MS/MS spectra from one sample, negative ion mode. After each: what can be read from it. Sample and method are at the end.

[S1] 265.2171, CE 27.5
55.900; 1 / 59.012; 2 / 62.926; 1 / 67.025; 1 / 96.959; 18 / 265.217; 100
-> Ion formula probably C17H29O2-.

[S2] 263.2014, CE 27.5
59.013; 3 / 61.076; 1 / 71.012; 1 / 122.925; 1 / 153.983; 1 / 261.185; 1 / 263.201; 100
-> C17H27O2-; most likely C17H28O2 as [M-H]-. No structure assigned.

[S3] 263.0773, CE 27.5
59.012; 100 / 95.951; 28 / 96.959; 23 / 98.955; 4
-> Ion formula probably C10H15O8-.

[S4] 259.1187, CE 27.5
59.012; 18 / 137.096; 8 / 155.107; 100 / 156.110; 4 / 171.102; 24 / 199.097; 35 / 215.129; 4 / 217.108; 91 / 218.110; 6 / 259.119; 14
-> Neutral losses: C2H2O to 217.108, C2H4O2 to 199.097. No formula scored well. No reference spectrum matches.

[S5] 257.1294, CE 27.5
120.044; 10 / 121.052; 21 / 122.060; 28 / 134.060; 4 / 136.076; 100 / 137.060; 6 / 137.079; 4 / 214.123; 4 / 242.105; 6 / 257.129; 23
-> Ion formula probably C15H17N2O2-.

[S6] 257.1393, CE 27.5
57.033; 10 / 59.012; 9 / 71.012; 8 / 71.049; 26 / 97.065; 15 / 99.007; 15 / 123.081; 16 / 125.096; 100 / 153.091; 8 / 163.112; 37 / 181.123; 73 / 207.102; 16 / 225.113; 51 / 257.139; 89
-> Ion formula probably C13H21O5-. The call may need more than this one scan.

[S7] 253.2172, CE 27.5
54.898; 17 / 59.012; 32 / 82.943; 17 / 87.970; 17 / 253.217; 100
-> C16H29O2-; most likely C16H30O2 as [M-H]-. No structure assigned.

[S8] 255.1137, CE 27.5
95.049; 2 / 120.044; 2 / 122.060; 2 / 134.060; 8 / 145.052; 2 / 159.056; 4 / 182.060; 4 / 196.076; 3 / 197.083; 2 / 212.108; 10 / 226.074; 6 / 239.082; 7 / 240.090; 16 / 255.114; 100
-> Neutral losses: HNCO to 212.108. No formula scored well. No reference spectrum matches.

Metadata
Study organism: Vachellia farnesiana
Mass spectrometer: Q Exactive
Project: Reference metabolome of Vachellia farnesiana, several tissues, redundant spectra removed
